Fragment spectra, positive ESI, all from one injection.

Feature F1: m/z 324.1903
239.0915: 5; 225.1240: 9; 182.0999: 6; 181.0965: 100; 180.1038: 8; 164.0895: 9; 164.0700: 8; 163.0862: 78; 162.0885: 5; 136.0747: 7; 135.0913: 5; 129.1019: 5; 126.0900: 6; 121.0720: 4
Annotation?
Tentative composition C16H26N3O4+. A better scan would help confirm this. tR 202 s.
Annotated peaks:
  129.1019 = C6H13N2O+
  135.0913 = C8H11N2+
  136.0747 = C8H10NO+
  163.0862 = C9H11N2O+
  164.0700 = C9H10NO2+
  181.0965 = C9H13N2O2+
  225.1240 = C11H17N2O3+ (C5H9NO lost)

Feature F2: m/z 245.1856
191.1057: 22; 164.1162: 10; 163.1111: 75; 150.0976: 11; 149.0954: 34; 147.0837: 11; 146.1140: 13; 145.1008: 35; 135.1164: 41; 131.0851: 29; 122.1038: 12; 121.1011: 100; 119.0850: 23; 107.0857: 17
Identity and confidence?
Ranked ion formulas (unconfirmed): C12H25N2O3+ 0.60. Top candidate: [M+H]+ of C12H24N2O3. Assuming C12H25N2O3+: peaks explained: 163.1111 C11H15O+, 149.0954 C10H13O+, 145.1008 C11H13+, 135.1164 C10H15+, 131.0851 C10H11+, 121.1011 C9H13+, 119.0850 C9H11+, 107.0857 C8H11+. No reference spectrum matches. tR 202 s.

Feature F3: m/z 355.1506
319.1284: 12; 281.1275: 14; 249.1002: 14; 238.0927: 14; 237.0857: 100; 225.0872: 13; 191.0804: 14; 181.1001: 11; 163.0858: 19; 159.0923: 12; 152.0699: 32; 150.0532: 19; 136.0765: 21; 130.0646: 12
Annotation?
Mass differences fit 2 H2O to 319.1284, C8H13NO5 to 152.0699. Low-mass fragments fit 136.0765 C8H10NO+, 130.0646 C9H8N+. Commonly read as 136.0765 (tyrosine immonium), though other structures fit. Ranked ion formulas (unconfirmed): C16H23N2O7+ 0.30. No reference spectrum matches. tR 202 s.

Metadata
Source: Homo sapiens
Mass spectrometer: maXis
This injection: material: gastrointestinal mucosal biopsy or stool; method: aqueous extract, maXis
Study: Human dataset
